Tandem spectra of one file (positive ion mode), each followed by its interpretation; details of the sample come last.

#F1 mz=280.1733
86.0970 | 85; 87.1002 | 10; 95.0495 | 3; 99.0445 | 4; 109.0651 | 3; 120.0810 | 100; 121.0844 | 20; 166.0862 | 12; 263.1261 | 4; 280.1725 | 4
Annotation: Tentative formulas, best first: C16H26NOS+ (50% of fragment height). By mass alone: 120.0810 C8H10N+, 86.0970 C5H12N+. Often a marker: 120.0810 (phenylalanine immonium), 86.0970 (leucine or isoleucine immonium); isomers are possible. RT = 138 s

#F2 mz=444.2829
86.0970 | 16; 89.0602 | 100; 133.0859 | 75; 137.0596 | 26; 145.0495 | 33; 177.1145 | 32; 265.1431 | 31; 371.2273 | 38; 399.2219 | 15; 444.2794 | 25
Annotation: By mass alone: 133.0859 C6H13O3+, 89.0602 C4H9O2+, 86.0970 C5H12N+. Often a marker: 133.0859 (polyethylene glycol unit), 89.0602 (polyethylene glycol unit), 86.0970 (leucine or isoleucine immonium); isomers are possible. RT = 141 s

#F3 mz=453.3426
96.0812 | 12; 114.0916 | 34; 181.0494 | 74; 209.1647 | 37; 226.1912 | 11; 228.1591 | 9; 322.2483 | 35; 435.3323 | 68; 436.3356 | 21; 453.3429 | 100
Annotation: Ion formula probably C24H45N4O4+. Estimated probability 0.78. RT = 143 s.
Peak formulas, by exact mass: m/z 96.0812 C6H10N+ | m/z 114.0916 C6H12NO+ | m/z 181.0494 C9H9O4+ | m/z 209.1647 C12H21N2O+ | m/z 226.1912 C12H24N3O+ | m/z 228.1591 C12H22NO3+ | m/z 322.2483 C18H32N3O2+ | m/z 435.3323 C24H43N4O3+ (loss of H2O) | m/z 453.3429 precursor

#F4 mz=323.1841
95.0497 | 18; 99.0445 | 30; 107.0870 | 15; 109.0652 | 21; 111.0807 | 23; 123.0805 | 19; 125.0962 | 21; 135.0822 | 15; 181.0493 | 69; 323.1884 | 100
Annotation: Tentative formulas, best first: C18H27O5+ (66% of fragment height). By mass alone: 125.0962 C8H13O+, 123.0805 C8H11O+, 111.0807 C7H11O+, 109.0652 C7H9O+, 99.0445 C5H7O2+, 95.0497 C6H7O+. RT = 179 s

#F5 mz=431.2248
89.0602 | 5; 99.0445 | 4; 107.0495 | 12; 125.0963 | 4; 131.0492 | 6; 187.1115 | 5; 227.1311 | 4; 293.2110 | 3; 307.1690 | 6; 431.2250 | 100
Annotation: Ion formula probably C19H36NaO9+. This ion alone may not settle the call. Estimated probability 0.72. RT = 198 s.
Peak formulas, by exact mass: m/z 89.0602 C4H9O2+ | m/z 99.0445 C5H7O2+ | m/z 107.0495 C7H7O+ | m/z 125.0963 C8H13O+ | m/z 131.0492 C9H7O+ | m/z 187.1115 C13H15O+ | m/z 293.2110 C18H29O3+ | m/z 431.2250 precursor

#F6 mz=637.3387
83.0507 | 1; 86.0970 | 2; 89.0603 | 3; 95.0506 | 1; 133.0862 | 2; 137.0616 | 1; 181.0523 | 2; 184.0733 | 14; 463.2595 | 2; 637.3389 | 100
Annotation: By mass alone: 133.0862 C6H13O3+, 89.0603 C4H9O2+, 86.0970 C5H12N+. Often a marker: 133.0862 (polyethylene glycol unit), 89.0603 (polyethylene glycol unit); isomers are possible. RT = 199 s

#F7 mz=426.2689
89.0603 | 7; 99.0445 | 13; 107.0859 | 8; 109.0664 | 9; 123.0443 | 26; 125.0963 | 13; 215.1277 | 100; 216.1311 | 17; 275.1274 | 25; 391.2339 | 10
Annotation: Ion formula probably C19H40NO9+. Estimated probability 0.77. RT = 200 s.
Peak formulas, by exact mass: m/z 89.0603 C4H9O2+ | m/z 99.0445 C5H7O2+ | m/z 107.0859 C8H11+ | m/z 123.0443 C7H7O2+ | m/z 125.0963 C8H13O+ | m/z 215.1277 C11H19O4+ | m/z 391.2339 C19H35O8+ (loss of H2O + NH3)

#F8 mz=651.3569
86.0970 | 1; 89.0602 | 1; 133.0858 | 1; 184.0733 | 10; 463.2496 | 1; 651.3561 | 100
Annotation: By mass alone: 133.0858 C6H13O3+, 89.0602 C4H9O2+, 86.0970 C5H12N+. RT = 211 s

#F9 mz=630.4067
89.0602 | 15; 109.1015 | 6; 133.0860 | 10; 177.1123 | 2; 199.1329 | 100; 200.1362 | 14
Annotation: Ion formula probably C29H60NO13+. Estimated probability 0.54. RT = 223 s.
Peak formulas, by exact mass: m/z 89.0602 C4H9O2+ | m/z 109.1015 C8H13+ | m/z 133.0860 C6H13O3+ | m/z 199.1329 C11H19O3+

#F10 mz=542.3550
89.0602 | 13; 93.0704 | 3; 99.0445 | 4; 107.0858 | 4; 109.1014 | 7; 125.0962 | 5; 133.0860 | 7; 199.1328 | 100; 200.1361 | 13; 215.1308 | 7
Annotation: Ion formula probably C26H48N5O7+. This spectrum alone may not be enough to confirm it. Estimated probability 0.74. RT = 225 s.
Peak formulas, by exact mass: m/z 99.0445 C5H7O2+ | m/z 109.1014 C8H13+ | m/z 125.0962 C8H13O+ | m/z 199.1328 C11H19O3+

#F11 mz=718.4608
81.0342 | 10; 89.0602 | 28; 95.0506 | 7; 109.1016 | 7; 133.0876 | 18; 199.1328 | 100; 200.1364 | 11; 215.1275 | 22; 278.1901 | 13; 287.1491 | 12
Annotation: By mass alone: 109.1016 C8H13+, 89.0602 C4H9O2+, 81.0342 C5H5O+. Often a marker: 89.0602 (polyethylene glycol unit); isomers are possible. RT = 232 s

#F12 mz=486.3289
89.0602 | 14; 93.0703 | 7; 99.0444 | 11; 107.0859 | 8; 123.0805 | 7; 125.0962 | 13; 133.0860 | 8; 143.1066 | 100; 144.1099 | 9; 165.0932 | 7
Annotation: By mass alone: 143.1066 C8H15O2+, 133.0860 C6H13O3+, 125.0962 C8H13O+, 123.0805 C8H11O+, 107.0859 C8H11+, 99.0444 C5H7O2+, 93.0703 C7H9+, 89.0602 C4H9O2+. RT = 234 s

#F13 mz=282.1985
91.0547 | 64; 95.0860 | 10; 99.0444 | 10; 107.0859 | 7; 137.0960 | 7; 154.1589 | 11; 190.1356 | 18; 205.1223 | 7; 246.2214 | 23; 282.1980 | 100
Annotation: Losses from the precursor: HCl to 246.2214. By mass alone: 154.1589 C10H20N+, 107.0859 C8H11+, 95.0860 C7H11+, 91.0547 C7H7+. Often a marker: 91.0547 (benzyl or tropylium); isomers are possible. RT = 241 s

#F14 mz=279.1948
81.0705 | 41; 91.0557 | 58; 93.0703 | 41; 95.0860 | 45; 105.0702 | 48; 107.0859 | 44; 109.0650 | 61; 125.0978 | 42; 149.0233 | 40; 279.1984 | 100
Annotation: By mass alone: 109.0650 C7H9O+, 107.0859 C8H11+, 105.0702 C8H9+, 95.0860 C7H11+, 93.0703 C7H9+, 81.0705 C6H9+. RT = 243 s

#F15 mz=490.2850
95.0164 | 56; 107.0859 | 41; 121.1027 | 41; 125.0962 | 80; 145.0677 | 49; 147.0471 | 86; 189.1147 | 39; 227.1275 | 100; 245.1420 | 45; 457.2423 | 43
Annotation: By mass alone: 125.0962 C8H13O+, 107.0859 C8H11+. RT = 250 s

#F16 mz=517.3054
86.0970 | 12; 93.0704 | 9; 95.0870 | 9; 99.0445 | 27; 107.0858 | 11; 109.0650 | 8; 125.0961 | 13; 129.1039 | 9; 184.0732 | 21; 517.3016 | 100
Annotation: Tentative formulas, best first: C32H41N2O4+ (82% of fragment height). By mass alone: 125.0961 C8H13O+, 109.0650 C7H9O+, 107.0858 C8H11+, 99.0445 C5H7O2+, 93.0704 C7H9+, 86.0970 C5H12N+. RT = 256 s

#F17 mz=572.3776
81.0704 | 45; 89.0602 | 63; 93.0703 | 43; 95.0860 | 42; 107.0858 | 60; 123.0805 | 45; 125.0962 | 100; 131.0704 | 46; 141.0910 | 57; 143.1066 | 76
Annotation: Ion formula probably C30H54NO9+. This spectrum alone may not be enough to confirm it. Estimated probability 0.71. RT = 256 s.
Peak formulas, by exact mass: m/z 81.0704 C6H9+ | m/z 89.0602 C4H9O2+ | m/z 93.0703 C7H9+ | m/z 95.0860 C7H11+ | m/z 107.0858 C8H11+ | m/z 123.0805 C8H11O+ | m/z 125.0962 C8H13O+ | m/z 131.0704 C6H11O3+ | m/z 141.0910 C8H13O2+ | m/z 143.1066 C8H15O2+

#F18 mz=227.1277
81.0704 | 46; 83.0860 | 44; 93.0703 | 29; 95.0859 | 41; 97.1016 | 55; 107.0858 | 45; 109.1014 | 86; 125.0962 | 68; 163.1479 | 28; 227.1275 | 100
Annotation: C12H19O4+; most likely C12H18O4 as [M+H]+. No structure assigned. Estimated probability 0.80. RT = 260 s.
Chance of each structure for C12H18O4 [M+H]+: 0.09 C#CCOC(=O)CCCCCCCC(=O)O (in silico) | 0.07 bis(prop-2-enyl) hexanedioate, C=CCOC(=O)CCCCC(=O)OCC=C | 0.84 other
Peak formulas, by exact mass: m/z 81.0704 C6H9+ | m/z 83.0860 C6H11+ | m/z 93.0703 C7H9+ | m/z 95.0859 C7H11+ | m/z 97.1016 C7H13+ | m/z 107.0858 C8H11+ | m/z 109.1014 C8H13+ | m/z 125.0962 C8H13O+ | m/z 227.1275 precursor

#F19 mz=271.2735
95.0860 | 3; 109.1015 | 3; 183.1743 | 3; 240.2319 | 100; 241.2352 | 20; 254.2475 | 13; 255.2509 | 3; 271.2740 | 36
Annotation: [M+H]+ of C16H34N2O; a weak lead is N-[3-(methylamino)propyl]dodecanamide, CCCCCCCCCCCC(=O)NCCCNC or something close to it. Estimated probability 0.66. RT = 267 s.
Chance of each structure for C16H34N2O [M+H]+: 0.66 N-[3-(methylamino)propyl]dodecanamide, CCCCCCCCCCCC(=O)NCCCNC | 0.34 other
Peak formulas, by exact mass: m/z 240.2319 C15H30NO+ (loss of CH5N) | m/z 254.2475 C16H32NO+ (loss of NH3) | m/z 271.2740 precursor

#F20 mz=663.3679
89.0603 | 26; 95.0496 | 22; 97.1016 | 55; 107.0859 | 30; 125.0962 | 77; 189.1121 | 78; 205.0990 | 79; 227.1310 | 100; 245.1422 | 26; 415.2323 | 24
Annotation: By mass alone: 125.0962 C8H13O+, 107.0859 C8H11+, 97.1016 C7H13+, 95.0496 C6H7O+, 89.0603 C4H9O2+. Often a marker: 89.0603 (polyethylene glycol unit); isomers are possible. RT = 269 s

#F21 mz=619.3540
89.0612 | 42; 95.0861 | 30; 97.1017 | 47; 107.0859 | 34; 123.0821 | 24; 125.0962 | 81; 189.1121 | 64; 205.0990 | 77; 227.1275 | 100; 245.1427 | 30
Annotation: By mass alone: 125.0962 C8H13O+, 107.0859 C8H11+, 97.1017 C7H13+, 95.0861 C7H11+. RT = 269 s

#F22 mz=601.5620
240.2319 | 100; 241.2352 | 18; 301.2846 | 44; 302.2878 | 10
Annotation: Ion formula probably C34H73N4O4+. Estimated probability 0.87. RT = 270 s.
Chance of each structure for C17H36N2O2 [2M+H]+: 0.30 lauramidopropyl dimethylamine oxide, CCCCCCCCCCCC(=O)NCCC[N+](C)(C)[O-] | 0.70 other
Peak formulas, by exact mass: m/z 240.2319 C15H30NO+ | m/z 301.2846 C17H37N2O2+

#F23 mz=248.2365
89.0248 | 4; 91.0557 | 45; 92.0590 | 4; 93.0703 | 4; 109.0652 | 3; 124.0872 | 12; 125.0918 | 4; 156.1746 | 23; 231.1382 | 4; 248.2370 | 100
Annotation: By mass alone: 156.1746 C10H22N+, 93.0703 C7H9+. RT = 272 s

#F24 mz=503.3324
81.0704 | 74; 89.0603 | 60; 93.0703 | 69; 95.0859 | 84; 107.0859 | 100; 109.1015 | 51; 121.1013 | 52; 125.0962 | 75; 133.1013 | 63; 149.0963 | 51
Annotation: Tentative formulas, best first: C25H47N2O8+ (91% of fragment height). By mass alone: 149.0963 C10H13O+, 133.1013 C10H13+, 125.0962 C8H13O+, 121.1013 C9H13+, 109.1015 C8H13+, 107.0859 C8H11+, 95.0859 C7H11+, 93.0703 C7H9+, 89.0603 C4H9O2+, 81.0704 C6H9+. Often a marker: 89.0603 (polyethylene glycol unit); isomers are possible. RT = 282 s

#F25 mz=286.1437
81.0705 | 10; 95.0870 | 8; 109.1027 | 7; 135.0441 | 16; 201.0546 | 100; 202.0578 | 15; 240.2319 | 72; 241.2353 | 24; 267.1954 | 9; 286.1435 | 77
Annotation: The ion is C17H20NO3+. Class: Benzodioxoles. A better scan would help confirm this. Estimated probability 0.98. RT = 284 s.
Peak formulas, by exact mass: m/z 81.0705 C6H9+ | m/z 135.0441 C8H7O2+ | m/z 201.0546 C12H9O3+ (loss of C5H11N) | m/z 286.1435 precursor

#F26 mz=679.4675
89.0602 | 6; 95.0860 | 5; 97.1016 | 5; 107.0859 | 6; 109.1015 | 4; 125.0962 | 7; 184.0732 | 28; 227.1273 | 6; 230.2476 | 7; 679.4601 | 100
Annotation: By mass alone: 125.0962 C8H13O+, 109.1015 C8H13+, 107.0859 C8H11+, 97.1016 C7H13+, 95.0860 C7H11+, 89.0602 C4H9O2+. Often a marker: 89.0602 (polyethylene glycol unit); isomers are possible. RT = 291 s

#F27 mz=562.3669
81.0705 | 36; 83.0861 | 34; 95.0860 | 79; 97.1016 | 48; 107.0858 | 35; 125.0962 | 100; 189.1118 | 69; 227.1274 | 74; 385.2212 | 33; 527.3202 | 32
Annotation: By mass alone: 125.0962 C8H13O+, 107.0858 C8H11+, 97.1016 C7H13+, 95.0860 C7H11+, 83.0861 C6H11+, 81.0705 C6H9+. RT = 291 s

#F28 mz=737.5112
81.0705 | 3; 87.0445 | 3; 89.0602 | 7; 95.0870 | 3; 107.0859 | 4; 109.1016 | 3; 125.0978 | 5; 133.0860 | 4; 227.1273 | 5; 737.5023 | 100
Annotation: By mass alone: 133.0860 C6H13O3+, 109.1016 C8H13+, 107.0859 C8H11+, 89.0602 C4H9O2+, 87.0445 C4H7O2+, 81.0705 C6H9+. Often a marker: 133.0860 (polyethylene glycol unit), 89.0602 (polyethylene glycol unit); isomers are possible. RT = 301 s

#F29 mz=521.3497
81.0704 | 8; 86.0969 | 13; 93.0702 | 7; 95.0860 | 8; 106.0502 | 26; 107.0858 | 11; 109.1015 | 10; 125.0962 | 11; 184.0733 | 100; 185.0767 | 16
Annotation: By mass alone: 125.0962 C8H13O+, 109.1015 C8H13+, 107.0858 C8H11+, 106.0502 C3H8NO3+, 95.0860 C7H11+, 93.0702 C7H9+, 86.0969 C5H12N+, 81.0704 C6H9+. RT = 302 s

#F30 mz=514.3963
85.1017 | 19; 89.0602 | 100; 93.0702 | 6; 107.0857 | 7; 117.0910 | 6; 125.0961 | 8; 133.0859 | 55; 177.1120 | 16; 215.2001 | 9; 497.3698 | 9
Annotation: Tentatively CCCCCCCCCOCCOCCOCCOCCOCCOCCOCCOCCO (C25H52O9, [M+NH4]+). Estimated probability 0.61. RT = 304 s.
Chance of each structure for C25H52O9 [M+NH4]+: 0.61 CCCCCCCCCOCCOCCOCCOCCOCCOCCOCCOCCO | 0.39 other
Peak formulas, by exact mass: m/z 85.1017 C6H13+ | m/z 89.0602 C4H9O2+ | m/z 93.0702 C7H9+ | m/z 107.0857 C8H11+ | m/z 117.0910 C6H13O2+ | m/z 125.0961 C8H13O+ | m/z 133.0859 C6H13O3+ | m/z 177.1120 C8H17O4+ | m/z 215.2001 C13H27O2+ | m/z 497.3698 C25H53O9+ (loss of NH3)

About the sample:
Organism or sample type: Homo sapiens
MS platform: Q Exactive
Preparation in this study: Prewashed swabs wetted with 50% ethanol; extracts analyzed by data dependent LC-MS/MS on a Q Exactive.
Material: skin and surface swab
Extract: 50% ethanol swab
Dataset: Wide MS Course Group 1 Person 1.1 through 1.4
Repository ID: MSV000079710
